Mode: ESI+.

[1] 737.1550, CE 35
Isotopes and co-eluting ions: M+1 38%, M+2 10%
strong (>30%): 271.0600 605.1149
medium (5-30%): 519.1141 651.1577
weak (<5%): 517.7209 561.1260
Tentative composition C32H33O20+. Eluted at 50.2 min.
Fragment ions: m/z 271.0600 C15H11O5+; m/z 519.1141 C24H23O13+; m/z 561.1260 C26H25O14+; m/z 605.1149 C27H25O16+; m/z 651.1577 C29H31O17+ (C3H2O3 lost)

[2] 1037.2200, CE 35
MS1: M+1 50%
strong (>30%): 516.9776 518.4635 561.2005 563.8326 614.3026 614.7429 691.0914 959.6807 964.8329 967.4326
Tentative composition C48H45O26+. This ion alone may not settle the call. Much of the strong signal is not assigned to this ion. Eluted at 50.3 min.

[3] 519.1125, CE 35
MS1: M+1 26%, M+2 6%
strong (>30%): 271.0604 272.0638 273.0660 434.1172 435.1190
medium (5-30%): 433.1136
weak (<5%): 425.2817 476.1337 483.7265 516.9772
The ion is C24H23O13+. A better scan would help confirm this. Eluted at 50.3 min.

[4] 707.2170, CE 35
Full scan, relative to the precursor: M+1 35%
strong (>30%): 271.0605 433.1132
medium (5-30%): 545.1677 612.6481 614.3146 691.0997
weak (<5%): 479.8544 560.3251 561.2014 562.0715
Ion C33H39O17+, likely [M+H]+ of C33H38O17; structure open. Eluted at 50.4 min.
Fragment ions: m/z 271.0605 C15H11O5+; m/z 433.1132 C21H21O10+; m/z 545.1677 C27H29O12+

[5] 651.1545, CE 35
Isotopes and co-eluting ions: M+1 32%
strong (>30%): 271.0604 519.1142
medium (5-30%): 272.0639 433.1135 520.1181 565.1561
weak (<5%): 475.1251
Ion C29H31O17+, likely [M+H]+ of C29H30O17; structure open. Eluted at 50.5 min.
Fragment ions: m/z 271.0604 C15H11O5+; m/z 433.1135 C21H21O10+; m/z 519.1142 C24H23O13+; m/z 565.1561 C26H29O14+ (C3H2O3 lost)

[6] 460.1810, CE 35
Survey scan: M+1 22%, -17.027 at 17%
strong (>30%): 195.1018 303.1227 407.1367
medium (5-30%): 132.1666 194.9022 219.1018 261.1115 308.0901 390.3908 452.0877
Tentative composition C20H30NO11+. Eluted at 51.6 min.
Fragment ions: m/z 195.1018 C11H15O3+; m/z 219.1018 C13H15O3+; m/z 261.1115 C15H17O4+; m/z 303.1227 C17H19O5+; m/z 308.0901 C15H16O7+•

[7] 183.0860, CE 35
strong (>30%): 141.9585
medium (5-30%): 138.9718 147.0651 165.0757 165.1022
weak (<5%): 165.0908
The ion is C6H15O6+. Much of the strong signal is not assigned to this ion. Eluted at 53.1 min.

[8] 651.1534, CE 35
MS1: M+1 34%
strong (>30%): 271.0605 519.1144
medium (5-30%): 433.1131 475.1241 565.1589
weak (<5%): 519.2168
Ion C29H31O17+, likely [M+H]+ of C29H30O17; structure open. Eluted at 53.5 min.
Fragment ions: m/z 271.0605 C15H11O5+; m/z 433.1131 C21H21O10+; m/z 475.1241 C23H23O11+; m/z 519.1144 C24H23O13+

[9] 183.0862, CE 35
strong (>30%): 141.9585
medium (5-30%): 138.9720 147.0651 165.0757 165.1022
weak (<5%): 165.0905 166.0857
The ion is C6H15O6+. Much of the strong signal is not assigned to this ion. Eluted at 54.2 min.

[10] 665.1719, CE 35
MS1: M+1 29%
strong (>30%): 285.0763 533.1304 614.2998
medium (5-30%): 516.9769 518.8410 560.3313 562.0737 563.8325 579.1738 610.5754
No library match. No confident formula. Losses from the precursor: C3H2O3 to 579.1738, C5H8O4 to 533.1304. Eluted at 54.3 min.

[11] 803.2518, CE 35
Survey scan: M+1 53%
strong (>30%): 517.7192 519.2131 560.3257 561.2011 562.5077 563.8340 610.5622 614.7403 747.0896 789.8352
Tentative composition C40H44NaO16+. Much of the strong signal is not assigned to this ion. Eluted at 54.4 min.

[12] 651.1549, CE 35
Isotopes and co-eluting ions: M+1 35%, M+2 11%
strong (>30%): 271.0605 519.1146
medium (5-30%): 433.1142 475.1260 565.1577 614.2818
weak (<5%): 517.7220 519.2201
Ion C29H31O17+, likely [M+H]+ of C29H30O17; structure open. Eluted at 54.5 min.
Fragment ions: m/z 271.0605 C15H11O5+; m/z 433.1142 C21H21O10+; m/z 519.1146 C24H23O13+; m/z 565.1577 C26H29O14+ (C3H2O3 lost)

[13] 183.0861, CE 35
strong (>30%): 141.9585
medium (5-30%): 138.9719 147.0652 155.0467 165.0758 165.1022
The ion is C6H15O6+. Much of the strong signal is not assigned to this ion. Eluted at 55.2 min.

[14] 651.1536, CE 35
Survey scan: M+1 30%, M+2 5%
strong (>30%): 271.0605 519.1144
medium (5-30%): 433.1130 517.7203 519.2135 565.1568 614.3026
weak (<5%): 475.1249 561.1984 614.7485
Ion C29H31O17+, likely [M+H]+ of C29H30O17; structure open. Eluted at 55.5 min.
Fragment ions: m/z 271.0605 C15H11O5+; m/z 433.1130 C21H21O10+; m/z 519.1144 C24H23O13+; m/z 565.1568 C26H29O14+ (C3H2O3 lost)

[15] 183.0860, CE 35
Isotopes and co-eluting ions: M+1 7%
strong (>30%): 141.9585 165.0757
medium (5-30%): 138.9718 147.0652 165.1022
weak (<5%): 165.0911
The ion is C6H15O6+. Much of the strong signal is not assigned to this ion. Eluted at 57.2 min.

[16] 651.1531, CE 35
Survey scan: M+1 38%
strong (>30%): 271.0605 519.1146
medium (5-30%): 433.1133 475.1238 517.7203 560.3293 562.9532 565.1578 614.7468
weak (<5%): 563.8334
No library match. Tentative formulas, best first: C27H32NaO17+ (score 0.58, explains 55%); C29H31O17+ (score 0.19, explains 49%). If right, neutral C27H32O17, [M+Na]+. Under C27H32NaO17+: fragment formulas: 565.1578 C26H29O14+, 519.1146 C24H23O13+, 475.1238 C23H23O11+, 433.1133 C21H21O10+, 271.0605 C15H11O5+. Eluted at 57.3 min.

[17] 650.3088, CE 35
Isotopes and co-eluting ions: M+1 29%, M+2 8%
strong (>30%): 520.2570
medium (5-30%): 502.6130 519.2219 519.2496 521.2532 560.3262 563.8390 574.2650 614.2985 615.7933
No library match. Tentative formulas, best first: C33H49NO10P+ (score 0.34, explains 57%). Eluted at 57.7 min.

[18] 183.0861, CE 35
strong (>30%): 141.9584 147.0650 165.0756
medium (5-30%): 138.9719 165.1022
The ion is C6H15O6+. Much of the strong signal is not assigned to this ion. Eluted at 59.8 min.

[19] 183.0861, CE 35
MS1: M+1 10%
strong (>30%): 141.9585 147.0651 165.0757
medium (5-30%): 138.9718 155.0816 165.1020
The ion is C6H15O6+. Much of the strong signal is not assigned to this ion. Eluted at 61.1 min.

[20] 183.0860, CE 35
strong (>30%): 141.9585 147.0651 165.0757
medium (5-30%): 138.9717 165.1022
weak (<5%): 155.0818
The ion is C6H15O6+. Eluted at 62.9 min.
Fragment ions: m/z 147.0651 C6H11O4+ (2 H2O lost); m/z 165.0757 C6H13O5+ (H2O lost)

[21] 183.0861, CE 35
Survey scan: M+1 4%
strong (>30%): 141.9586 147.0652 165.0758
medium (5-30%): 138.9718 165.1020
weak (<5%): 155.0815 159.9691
The ion is C6H15O6+. Eluted at 63.8 min.
Fragment ions: m/z 147.0652 C6H11O4+ (2 H2O lost); m/z 165.0758 C6H13O5+ (H2O lost)

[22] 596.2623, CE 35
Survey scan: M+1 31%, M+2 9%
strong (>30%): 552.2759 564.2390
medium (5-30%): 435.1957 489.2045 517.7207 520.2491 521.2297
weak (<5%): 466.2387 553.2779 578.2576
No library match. Tentative formulas, best first: C36H38NO7+ (score 0.09, explains 62%). Eluted at 64.3 min.

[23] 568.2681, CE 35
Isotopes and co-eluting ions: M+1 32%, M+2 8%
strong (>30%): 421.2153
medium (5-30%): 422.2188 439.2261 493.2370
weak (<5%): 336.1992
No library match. Tentative formulas, best first: C27H42N3O8S+ (score 0.25, explains 95%). Eluted at 65.1 min.

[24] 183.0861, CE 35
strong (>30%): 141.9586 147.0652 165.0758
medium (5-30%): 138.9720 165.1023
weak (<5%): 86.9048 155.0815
The ion is C6H15O6+. Eluted at 65.3 min.
Fragment ions: m/z 147.0652 C6H11O4+ (2 H2O lost); m/z 165.0758 C6H13O5+ (H2O lost)

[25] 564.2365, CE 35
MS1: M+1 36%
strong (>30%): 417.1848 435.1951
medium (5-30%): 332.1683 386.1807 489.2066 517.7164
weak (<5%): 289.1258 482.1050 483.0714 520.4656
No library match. Tentative formulas, best first: C21H39N3NaO13+ (score 0.11, explains 57%); C27H38N3O8S+ (score 0.08, explains 57%). Losses from the precursor: C2H5NO2 to 489.2066, C5H7NO3 to 435.1951. Eluted at 65.3 min.

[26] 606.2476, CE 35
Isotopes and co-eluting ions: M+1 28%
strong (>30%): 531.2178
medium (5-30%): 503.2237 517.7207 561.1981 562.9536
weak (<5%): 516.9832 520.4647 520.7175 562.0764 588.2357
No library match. Tentative formulas, best first: C37H36NO7+ (score 0.40, explains 34%). Losses from the precursor: C2H5NO2 to 531.2178. Eluted at 65.4 min.

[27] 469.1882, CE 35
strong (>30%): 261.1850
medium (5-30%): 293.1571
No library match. Tentative formulas, best first: C23H33O8S+ (score 0.70, explains 100%). Under C23H33O8S+: fragments: 293.1571 C17H25O2S+, 261.1850 C17H25O2+. Losses from the precursor: C6H8O6 to 293.1571. Eluted at 65.6 min.

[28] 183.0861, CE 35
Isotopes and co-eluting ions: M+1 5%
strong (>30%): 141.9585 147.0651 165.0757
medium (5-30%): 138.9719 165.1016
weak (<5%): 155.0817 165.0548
The ion is C6H15O6+. Eluted at 66.0 min.
Fragment ions: m/z 147.0651 C6H11O4+ (2 H2O lost); m/z 165.0757 C6H13O5+ (H2O lost)

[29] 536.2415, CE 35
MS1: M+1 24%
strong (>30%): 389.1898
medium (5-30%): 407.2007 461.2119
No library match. Tentative formulas, best first: C26H38N3O7S+ (score 0.27, explains 100%). Losses from the precursor: C5H7NO3 to 407.2007. Eluted at 66.8 min.

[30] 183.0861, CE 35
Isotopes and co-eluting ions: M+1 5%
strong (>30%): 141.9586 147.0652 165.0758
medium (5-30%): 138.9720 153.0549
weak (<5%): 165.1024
The ion is C6H15O6+. Eluted at 67.0 min.
Fragment ions: m/z 147.0652 C6H11O4+ (2 H2O lost); m/z 165.0758 C6H13O5+ (H2O lost)

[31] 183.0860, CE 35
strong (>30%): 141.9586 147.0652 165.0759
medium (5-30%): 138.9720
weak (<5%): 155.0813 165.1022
The ion is C6H15O6+. Eluted at 67.8 min.
Fragment ions: m/z 147.0652 C6H11O4+ (2 H2O lost); m/z 165.0759 C6H13O5+ (H2O lost)

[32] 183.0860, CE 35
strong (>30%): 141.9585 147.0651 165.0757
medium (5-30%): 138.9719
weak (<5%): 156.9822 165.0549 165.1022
The ion is C6H15O6+. Eluted at 68.5 min.
Fragment ions: m/z 147.0651 C6H11O4+ (2 H2O lost); m/z 165.0757 C6H13O5+ (H2O lost)

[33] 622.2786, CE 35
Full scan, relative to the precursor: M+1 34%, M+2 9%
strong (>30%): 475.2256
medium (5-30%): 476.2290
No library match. Tentative formulas, best first: C30H44N3O9S+ (score 0.26, explains 100%). Eluted at 69.1 min.

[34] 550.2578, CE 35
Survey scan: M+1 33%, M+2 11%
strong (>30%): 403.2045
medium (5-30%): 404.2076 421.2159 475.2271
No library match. Tentative formulas, best first: C27H40N3O7S+ (score 0.34, explains 95%). Eluted at 69.9 min.

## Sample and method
Listed for the study as a whole: Petroselinum crispum, blank sample
MS platform: LTQ-FT (Thermo Fisher Scientific)
Sample: cultivar: Paramount; treatment: cultivation shelf grown; organism: Petroselinum crispum; tissue: root
Study: LC-MS analysis of parsley
Accession: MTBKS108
